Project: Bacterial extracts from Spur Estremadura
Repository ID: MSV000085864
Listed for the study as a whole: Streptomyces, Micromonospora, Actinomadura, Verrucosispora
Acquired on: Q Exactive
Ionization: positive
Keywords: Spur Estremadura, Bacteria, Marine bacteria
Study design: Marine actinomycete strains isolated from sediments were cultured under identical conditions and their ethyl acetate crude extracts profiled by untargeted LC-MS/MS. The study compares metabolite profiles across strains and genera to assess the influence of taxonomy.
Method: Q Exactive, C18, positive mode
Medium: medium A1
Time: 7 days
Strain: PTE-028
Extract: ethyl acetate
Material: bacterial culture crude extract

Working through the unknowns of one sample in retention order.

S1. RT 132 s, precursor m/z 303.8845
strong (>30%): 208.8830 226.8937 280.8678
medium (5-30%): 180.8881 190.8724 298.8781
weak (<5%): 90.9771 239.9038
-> Likely inorganic or metal-containing ion.

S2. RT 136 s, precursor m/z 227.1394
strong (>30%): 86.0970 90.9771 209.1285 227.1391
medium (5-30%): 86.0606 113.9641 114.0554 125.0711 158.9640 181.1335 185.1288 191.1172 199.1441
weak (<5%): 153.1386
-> Ion C11H19N2O3+, likely [M+H]+ of C11H18N2O3; structure open. Likely class: Carboxylic acids and derivatives.
Ranked candidates for C11H18N2O3 [M+H]+: cyclo(L-Leu-L-4-Hyp), CC(C)CC1NC(=O)C2CC(O)CN2C1=O (0.09) | CCC(C)C1NC(=O)C2CC(O)CN2C1=O (0.08) | CC(C)CC1NC(=O)C2C(O)CCN2C1=O (0.07) | CC(C)CC1N=C(O)C2CCC(O)N2C1=O (0.03) | not listed (0.73)
Peak formulas, by exact mass: 227.1391: precursor | 209.1285: C11H17N2O2+ (H2O lost) | 199.1441: C10H19N2O2+ (CO lost) | 191.1172: C11H15N2O+ (2 H2O lost) | 185.1288: C9H17N2O2+ (C2H2O lost) | 181.1335: C10H17N2O+ (CH2O2 lost) | 153.1386: C9H17N2+ (C2H2O3 lost) | 125.0711: C6H9N2O+ | 114.0554: C5H8NO2+ | 86.0970: C5H12N+ | 86.0606: C4H8NO+

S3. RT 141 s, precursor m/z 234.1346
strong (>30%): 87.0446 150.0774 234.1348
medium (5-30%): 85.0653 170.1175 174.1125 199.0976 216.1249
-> Ion C11H16N5O+, likely [M+H]+ of C11H15N5O; structure open. Likely class: Imidazopyrimidines. This scan alone may not settle the call.
Ranked candidates for C11H15N5O [M+H]+: 2-methyl-4-[(9-methylpurin-6-yl)amino]but-2-en-1-ol, CC(=CCNc1ncnc2c1ncn2C)CO (0.29) | 2-methyl-4-[(7-methylpurin-6-yl)amino]but-2-en-1-ol, CC(=CCNc1ncnc2ncn(C)c12)CO (0.04) | CC(=CCNc1ncn(C)c2ncnc1-2)CO (in silico) (0.04) | not listed (0.63)
Peak formulas, by exact mass: 234.1348: precursor | 216.1249: C11H14N5+ (H2O lost) | 199.0976: C11H11N4+ (H2O + NH3 lost) | 150.0774: C6H8N5+ (C5H8O lost) | 85.0653: C5H9O+

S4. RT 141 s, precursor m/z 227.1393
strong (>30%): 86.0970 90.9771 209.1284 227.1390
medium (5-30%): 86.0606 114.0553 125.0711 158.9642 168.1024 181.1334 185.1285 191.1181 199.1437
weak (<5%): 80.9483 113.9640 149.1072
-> Ion C11H19N2O3+, likely [M+H]+ of C11H18N2O3; structure open. Likely class: Carboxylic acids and derivatives.
Ranked candidates for C11H18N2O3 [M+H]+: cyclo(L-Leu-L-4-Hyp), CC(C)CC1NC(=O)C2CC(O)CN2C1=O (0.09) | CCC(C)C1NC(=O)C2CC(O)CN2C1=O (0.08) | CC(C)CC1NC(=O)C2C(O)CCN2C1=O (0.07) | CC(C)CC1N=C(O)C2CCC(O)N2C1=O (0.03) | not listed (0.73)
Peak formulas, by exact mass: 227.1390: precursor | 209.1284: C11H17N2O2+ (H2O lost) | 199.1437: C10H19N2O2+ (CO lost) | 191.1181: C11H15N2O+ (2 H2O lost) | 185.1285: C9H17N2O2+ (C2H2O lost) | 181.1334: C10H17N2O+ (CH2O2 lost) | 168.1024: C9H14NO2+ (C2H5NO lost) | 149.1072: C9H13N2+ (C2H6O3 lost) | 125.0711: C6H9N2O+ | 114.0553: C5H8NO2+ | 86.0970: C5H12N+ | 86.0606: C4H8NO+

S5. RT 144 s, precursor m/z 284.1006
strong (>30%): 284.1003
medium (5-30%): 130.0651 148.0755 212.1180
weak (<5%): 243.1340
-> Ion C13H15N3NaO3+, likely [M+Na]+ of C13H15N3O3; structure open. This ion alone may not settle the call.
Peak formulas, by exact mass: 284.1003: precursor | 148.0755: C9H10NO+ | 130.0651: C9H8N+

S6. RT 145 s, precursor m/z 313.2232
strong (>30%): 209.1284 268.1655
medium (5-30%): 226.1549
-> Precursor loses C2H7N to 268.1655. Tentative formulas, best first: C15H29N4O3+ 0.67. Top candidate: [M+H]+ of C15H28N4O3. Under C15H29N4O3+: fragments: 268.1655 C13H22N3O3+, 226.1549 C11H20N3O2+, 209.1284 C11H17N2O2+. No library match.

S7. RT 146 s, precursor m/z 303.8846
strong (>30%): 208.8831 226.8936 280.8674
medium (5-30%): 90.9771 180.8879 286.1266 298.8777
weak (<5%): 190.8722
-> Likely inorganic or metal-containing ion.

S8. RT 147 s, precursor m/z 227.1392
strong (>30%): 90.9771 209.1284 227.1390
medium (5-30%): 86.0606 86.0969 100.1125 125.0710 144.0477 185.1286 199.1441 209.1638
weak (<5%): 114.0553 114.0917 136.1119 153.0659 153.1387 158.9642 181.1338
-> Ion C11H19N2O3+, likely [M+H]+ of C11H18N2O3; structure open. Likely class: Carboxylic acids and derivatives.
Peak formulas, by exact mass: 227.1390: precursor | 209.1284: C11H17N2O2+ (H2O lost) | 199.1441: C10H19N2O2+ (CO lost) | 185.1286: C9H17N2O2+ (C2H2O lost) | 181.1338: C10H17N2O+ (CH2O2 lost) | 153.1387: C9H17N2+ (C2H2O3 lost) | 153.0659: C7H9N2O2+ (C4H10O lost) | 136.1119: C9H14N+ (C2H5NO3 lost) | 125.0710: C6H9N2O+ | 114.0917: C6H12NO+ | 114.0553: C5H8NO2+ | 100.1125: C6H14N+ | 86.0969: C5H12N+ | 86.0606: C4H8NO+

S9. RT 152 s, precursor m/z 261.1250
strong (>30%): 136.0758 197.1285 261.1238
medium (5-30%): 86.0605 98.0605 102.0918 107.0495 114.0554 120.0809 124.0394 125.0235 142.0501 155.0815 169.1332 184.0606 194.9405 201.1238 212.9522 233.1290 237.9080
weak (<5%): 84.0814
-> Ion C14H17N2O3+, likely [M+H]+ of C14H16N2O3; structure open.
Ranked candidates for C14H16N2O3 [M+H]+: cyclo(tyrosyl-prolyl), O=C1NC(Cc2ccc(O)cc2)C(=O)N2CCCC12 (0.17) | not listed (0.83)
Peak formulas, by exact mass: 261.1238: precursor | 233.1290: C13H17N2O2+ (CO lost) | 155.0815: C7H11N2O2+ | 142.0501: C6H8NO3+ | 136.0758: C8H10NO+ | 125.0235: C6H5O3+ | 124.0394: C6H6NO2+ | 120.0809: C8H10N+ | 114.0554: C5H8NO2+ | 107.0495: C7H7O+ | 102.0918: C5H12NO+ | 98.0605: C5H8NO+ | 86.0605: C4H8NO+ | 84.0814: C5H10N+

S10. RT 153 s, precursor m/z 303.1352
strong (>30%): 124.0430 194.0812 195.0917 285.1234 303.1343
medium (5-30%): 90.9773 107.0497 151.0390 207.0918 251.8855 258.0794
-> Ion C16H19N2O4+, likely [M+H]+ of C16H18N2O4; structure open. This scan alone may not settle the call.
Peak formulas, by exact mass: 303.1343: precursor | 285.1234: C16H17N2O3+ (H2O lost) | 207.0918: C14H11N2+ (C2H8O4 lost) | 195.0917: C13H11N2+ | 194.0812: C10H12NO3+ | 151.0390: C8H7O3+ | 107.0497: C7H7O+

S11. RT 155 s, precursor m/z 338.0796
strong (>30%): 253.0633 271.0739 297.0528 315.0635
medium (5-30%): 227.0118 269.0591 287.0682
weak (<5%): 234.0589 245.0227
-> Reads as iron adduct ion (FeC13H20N3O4+). This scan alone may not settle the call.

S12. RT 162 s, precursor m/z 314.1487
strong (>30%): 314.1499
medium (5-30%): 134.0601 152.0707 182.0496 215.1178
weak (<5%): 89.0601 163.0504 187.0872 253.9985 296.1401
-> Tentative formulas, best first: C17H20N3O3+ 0.62. Top candidate: [M+H]+ of C17H19N3O3. Under C17H20N3O3+: assigned ions: 296.1401 C17H18N3O2+, 215.1178 C13H15N2O+, 187.0872 C11H11N2O+, 163.0504 C8H7N2O2+, 152.0707 C8H10NO2+, 134.0601 C8H8NO+. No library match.

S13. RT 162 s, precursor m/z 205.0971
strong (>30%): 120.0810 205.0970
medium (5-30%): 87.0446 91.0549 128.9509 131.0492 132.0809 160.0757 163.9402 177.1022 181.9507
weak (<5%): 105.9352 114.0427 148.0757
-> [M+H]+ of C11H12N2O2; a weak lead is O=C1CNC(=O)C(Cc2ccccc2)N1 or something close to it. Likely class: Carboxylic acids and derivatives.
Ranked candidates for C11H12N2O2 [M+H]+: O=C1CNC(=O)C(Cc2ccccc2)N1 (0.55) | 5-benzyl-1,3-diazinane-4,6-dione, O=C1NCNC(=O)C1Cc1ccccc1 (0.03) | not listed (0.42)
Peak formulas, by exact mass: 205.0970: precursor | 177.1022: C10H13N2O+ (CO lost) | 160.0757: C10H10NO+ (CH3NO lost) | 148.0757: C9H10NO+ (C2H3NO lost) | 132.0809: C9H10N+ (C2H3NO2 lost) | 131.0492: C9H7O+ (C2H6N2O lost) | 120.0810: C8H10N+ (C3H3NO2 lost) | 91.0549: C7H7+ | 87.0446: C4H7O2+

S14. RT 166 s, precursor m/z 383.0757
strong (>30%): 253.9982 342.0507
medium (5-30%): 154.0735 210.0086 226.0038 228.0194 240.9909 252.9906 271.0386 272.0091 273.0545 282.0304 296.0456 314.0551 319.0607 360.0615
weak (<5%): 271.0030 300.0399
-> Reads as iron adduct ion (FeC14H21N3O6+).

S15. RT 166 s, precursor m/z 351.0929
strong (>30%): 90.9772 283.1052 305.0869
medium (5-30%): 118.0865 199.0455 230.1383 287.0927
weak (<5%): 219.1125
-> Precursor loses CH2O2 to 305.0869. Small ions: 118.0865 C5H12NO2+. Formula: undetermined. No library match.

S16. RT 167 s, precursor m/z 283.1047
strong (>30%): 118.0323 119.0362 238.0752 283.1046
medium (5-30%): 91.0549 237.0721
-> Best ion formula, uncertain: C14H16N2NaO3+. This scan alone may not settle the call. Much of the strong signal is not assigned to this ion.

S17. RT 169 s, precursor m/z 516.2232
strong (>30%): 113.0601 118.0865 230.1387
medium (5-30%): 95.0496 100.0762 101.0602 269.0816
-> [M+H]+ of C27H33NO9; a weak lead is Actinoflavoside, CC(O)C(C)C(=O)NC1CC(Oc2cc(CO)c3c(c2O)OC(c2ccccc2)CC3=O)OC(C)C1O or something close to it.
Ranked candidates for C27H33NO9 [M+H]+: Actinoflavoside, CC(O)C(C)C(=O)NC1CC(Oc2cc(CO)c3c(c2O)OC(c2ccccc2)CC3=O)OC(C)C1O (0.25) | not listed (0.75)
Peak formulas, by exact mass: 269.0816: C16H13O4+ | 230.1387: C11H20NO4+ | 118.0865: C5H12NO2+ | 113.0601: C6H9O2+ | 101.0602: C5H9O2+ | 100.0762: C5H10NO+ | 95.0496: C6H7O+

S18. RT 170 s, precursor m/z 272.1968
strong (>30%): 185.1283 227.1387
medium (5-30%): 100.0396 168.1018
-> Precursor loses C2H7N to 227.1387. Tentative formulas, best first: C13H26N3O3+ 0.78. Top candidate: [M+H]+ of C13H25N3O3. Under C13H26N3O3+: peaks explained: 227.1387 C11H19N2O3+, 185.1283 C9H17N2O2+, 168.1018 C9H14NO2+, 100.0396 C4H6NO2+. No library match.

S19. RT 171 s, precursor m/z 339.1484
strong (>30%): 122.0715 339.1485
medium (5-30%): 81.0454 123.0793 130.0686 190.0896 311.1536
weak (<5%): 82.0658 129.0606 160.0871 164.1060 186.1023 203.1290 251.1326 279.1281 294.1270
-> Best ion formula, uncertain: C15H23N4O3S+.
Peak formulas, by exact mass: 339.1485: precursor | 311.1536: C14H23N4O2S+ (CO lost) | 294.1270: C14H20N3O2S+ (CH3NO lost) | 279.1281: C13H19N4OS+ (C2H4O2 lost) | 251.1326: C12H19N4S+ (C3H4O3 lost) | 203.1290: C11H15N4+ | 190.0896: C8H16NO2S+ | 186.1023: C11H12N3+ | 160.0871: C9H10N3+ | 130.0686: C6H12NS+ | 123.0793: C6H9N3+• | 122.0715: C6H8N3+ | 82.0658: C5H8N+ | 81.0454: C4H5N2+
